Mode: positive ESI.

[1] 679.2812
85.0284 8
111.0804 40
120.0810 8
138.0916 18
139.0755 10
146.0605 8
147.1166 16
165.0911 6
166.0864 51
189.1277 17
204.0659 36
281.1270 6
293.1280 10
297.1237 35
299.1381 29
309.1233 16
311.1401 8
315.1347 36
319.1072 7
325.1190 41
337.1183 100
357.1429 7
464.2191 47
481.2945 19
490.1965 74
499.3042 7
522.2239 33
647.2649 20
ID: Low-mass fragments fit 147.1166 C11H15+, 138.0916 C8H12NO+, 120.0810 C8H10N+, 111.0804 C7H11O+, 85.0284 C4H5O2+. No confident formula. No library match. It comes off at 3.0 min.

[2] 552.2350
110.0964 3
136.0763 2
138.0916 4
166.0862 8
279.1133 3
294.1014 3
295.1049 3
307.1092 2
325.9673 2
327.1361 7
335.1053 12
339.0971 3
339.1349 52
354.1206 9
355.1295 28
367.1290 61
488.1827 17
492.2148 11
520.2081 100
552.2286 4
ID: Likely formula C29H33N3O8 ([M+H]+, ion C29H34N3O8+). Likely class: Tetrapyrroles and derivatives. It comes off at 3.0 min.
Assigned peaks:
552.2286 = C29H34N3O8+ precursor
520.2081 = C28H30N3O7+ loss of CH4O
488.1827 = C27H26N3O6+ loss of C2H8O2
367.1290 = C20H19N2O5+
355.1295 = C19H19N2O5+
339.1349 = C19H19N2O4+
166.0862 = C9H12NO2+
138.0916 = C8H12NO+

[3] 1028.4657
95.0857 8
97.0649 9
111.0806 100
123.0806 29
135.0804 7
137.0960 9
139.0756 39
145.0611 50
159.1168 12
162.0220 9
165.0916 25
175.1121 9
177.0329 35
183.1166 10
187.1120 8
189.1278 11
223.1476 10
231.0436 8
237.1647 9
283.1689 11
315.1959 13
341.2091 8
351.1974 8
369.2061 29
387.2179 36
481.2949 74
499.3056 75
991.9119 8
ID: Likely formula C48H73N3O19S ([M+H]+, ion C48H74N3O19S+). It comes off at 3.0 min.
Assigned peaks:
341.2091 = C17H29N2O5+
315.1959 = C20H27O3+
237.1647 = C18H21+
189.1278 = C13H17O+
187.1120 = C13H15O+
183.1166 = C14H15+
175.1121 = C12H15O+
165.0916 = C10H13O2+
162.0220 = C5H8NO3S+
159.1168 = C12H15+
145.0611 = C5H9N2O3+
139.0756 = C8H11O2+
137.0960 = C9H13O+
135.0804 = C9H11O+
123.0806 = C8H11O+
111.0806 = C7H11O+
97.0649 = C6H9O+
95.0857 = C7H11+

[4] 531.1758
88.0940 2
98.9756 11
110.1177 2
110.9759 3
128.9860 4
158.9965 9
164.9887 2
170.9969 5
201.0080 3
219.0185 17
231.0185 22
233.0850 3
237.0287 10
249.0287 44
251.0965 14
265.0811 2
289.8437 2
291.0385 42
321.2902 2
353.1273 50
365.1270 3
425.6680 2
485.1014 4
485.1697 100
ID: Mass differences fit CH2O2 to 485.1697. Candidate ion formulas, none certain: C20H37O12P2+, score 0.25. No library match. It comes off at 3.1 min.

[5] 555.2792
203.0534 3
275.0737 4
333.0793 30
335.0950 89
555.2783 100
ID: Likely formula C26H44O11 ([M+Na]+, ion C26H44NaO11+). It comes off at 3.1 min.
Assigned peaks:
555.2783 = C26H44NaO11+ precursor
335.0950 = C11H20NaO10+
333.0793 = C11H18NaO10+
275.0737 = C9H16NaO8+

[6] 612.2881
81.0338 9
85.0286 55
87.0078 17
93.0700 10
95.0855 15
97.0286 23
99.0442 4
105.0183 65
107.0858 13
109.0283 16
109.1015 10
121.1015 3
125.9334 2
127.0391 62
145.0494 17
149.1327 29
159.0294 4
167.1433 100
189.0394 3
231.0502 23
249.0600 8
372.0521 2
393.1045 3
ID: Low-mass fragments fit 167.1433 C11H19O+, 149.1327 C11H17+, 127.0391 C6H7O3+, 109.1015 C8H13+, 109.0283 C6H5O2+, 107.0858 C8H11+, 105.0183 C3H5O4+, 97.0286 C5H5O2+, 95.0855 C7H11+, 93.0700 C7H9+, 87.0078 C3H3O3+, 85.0286 C4H5O2+, 81.0338 C5H5O+. No confident formula. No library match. It comes off at 3.2 min.

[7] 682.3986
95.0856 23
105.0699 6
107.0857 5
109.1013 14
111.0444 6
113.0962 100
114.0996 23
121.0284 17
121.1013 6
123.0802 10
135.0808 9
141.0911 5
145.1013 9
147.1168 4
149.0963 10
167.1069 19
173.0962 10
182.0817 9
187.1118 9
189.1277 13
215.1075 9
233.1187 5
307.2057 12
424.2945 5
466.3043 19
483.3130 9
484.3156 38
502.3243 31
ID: Low-mass fragments fit 149.0963 C10H13O+, 145.1013 C11H13+, 141.0911 C8H13O2+, 135.0808 C9H11O+, 121.1013 C9H13+, 113.0962 C7H13O+, 111.0444 C6H7O2+, 109.1013 C8H13+, 107.0857 C8H11+, 105.0699 C8H9+, 95.0856 C7H11+. No confident formula. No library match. It comes off at 3.2 min.

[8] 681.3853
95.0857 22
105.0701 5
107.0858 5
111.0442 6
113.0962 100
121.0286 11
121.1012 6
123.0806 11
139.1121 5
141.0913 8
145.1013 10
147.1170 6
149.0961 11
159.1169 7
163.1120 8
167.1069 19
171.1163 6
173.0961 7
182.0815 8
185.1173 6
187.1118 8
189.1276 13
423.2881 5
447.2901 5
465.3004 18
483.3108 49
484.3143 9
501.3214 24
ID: Tentatively CC(C)(O)CCC(=O)C(C)(O)C1C(O)CC2(C)C3CC=C4C(CC(OC5OC(CO)C(O)C(O)C5O)C(=O)C4(C)C)C3(C)C(=O)CC12C or a related isomer (C36H56O12, [M+H]+). Likely class: Steroids and steroid derivatives. It comes off at 3.2 min.
Assigned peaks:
501.3214 = C30H45O6+
483.3108 = C30H43O5+
423.2881 = C28H39O3+
189.1276 = C13H17O+
187.1118 = C13H15O+
185.1173 = C10H17O3+
173.0961 = C12H13O+
171.1163 = C13H15+
167.1069 = C10H15O2+
163.1120 = C11H15O+
159.1169 = C12H15+
149.0961 = C10H13O+
147.1170 = C11H15+
145.1013 = C11H13+
141.0913 = C8H13O2+
139.1121 = C9H15O+
123.0806 = C8H11O+
121.1012 = C9H13+
121.0286 = C7H5O2+
113.0962 = C7H13O+
111.0442 = C6H7O2+
107.0858 = C8H11+
105.0701 = C8H9+
95.0857 = C7H11+

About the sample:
Organism: Cucumis melo
Acquired on: Q Exactive
Treatment: Pseudomonas 1606
Material: stem 5
Project: bacterized plants
Keywords: Bacterized plants
Repository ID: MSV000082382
